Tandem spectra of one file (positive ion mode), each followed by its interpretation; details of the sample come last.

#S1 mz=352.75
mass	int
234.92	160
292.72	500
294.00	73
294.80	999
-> Likely inorganic or metal-containing ion. RT = 1.5 min

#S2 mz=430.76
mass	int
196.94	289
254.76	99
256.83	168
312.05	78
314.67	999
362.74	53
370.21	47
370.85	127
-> Likely inorganic or metal-containing ion. RT = 1.5 min

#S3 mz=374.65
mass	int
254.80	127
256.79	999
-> Likely inorganic or metal-containing ion. RT = 1.6 min

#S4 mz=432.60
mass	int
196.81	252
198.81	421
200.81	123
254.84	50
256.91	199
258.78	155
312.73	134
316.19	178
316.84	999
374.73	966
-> Likely inorganic or metal-containing ion. RT = 1.6 min

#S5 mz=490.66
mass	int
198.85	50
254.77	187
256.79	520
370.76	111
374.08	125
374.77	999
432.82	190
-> Likely inorganic or metal-containing ion. RT = 1.6 min

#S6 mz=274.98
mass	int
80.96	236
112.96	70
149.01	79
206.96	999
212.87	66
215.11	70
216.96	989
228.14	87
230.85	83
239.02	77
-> Likely inorganic or metal-containing ion. RT = 1.6 min

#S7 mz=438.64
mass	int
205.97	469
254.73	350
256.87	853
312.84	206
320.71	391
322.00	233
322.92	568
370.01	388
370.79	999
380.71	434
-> Likely inorganic or metal-containing ion. RT = 1.7 min

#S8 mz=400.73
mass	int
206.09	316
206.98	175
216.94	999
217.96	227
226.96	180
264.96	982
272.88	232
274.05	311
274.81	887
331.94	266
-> Likely inorganic or metal-containing ion. RT = 1.7 min

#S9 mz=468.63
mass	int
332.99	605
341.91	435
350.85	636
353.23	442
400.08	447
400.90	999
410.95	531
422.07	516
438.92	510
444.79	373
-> Likely inorganic or metal-containing ion. RT = 1.7 min

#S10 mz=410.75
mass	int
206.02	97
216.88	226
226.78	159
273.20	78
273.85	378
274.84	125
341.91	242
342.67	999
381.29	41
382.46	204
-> Likely inorganic or metal-containing ion. RT = 1.8 min

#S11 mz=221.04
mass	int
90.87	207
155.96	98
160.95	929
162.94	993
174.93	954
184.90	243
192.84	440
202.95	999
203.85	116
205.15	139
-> Likely inorganic or metal-containing ion. RT = 2.0 min

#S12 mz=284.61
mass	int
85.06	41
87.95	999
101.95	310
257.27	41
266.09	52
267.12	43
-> Likely inorganic or metal-containing ion. RT = 18.3 min

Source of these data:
Organism or sample type: Okeania hirsuta
Study: Cyanobacteria, Okeania hirsuta
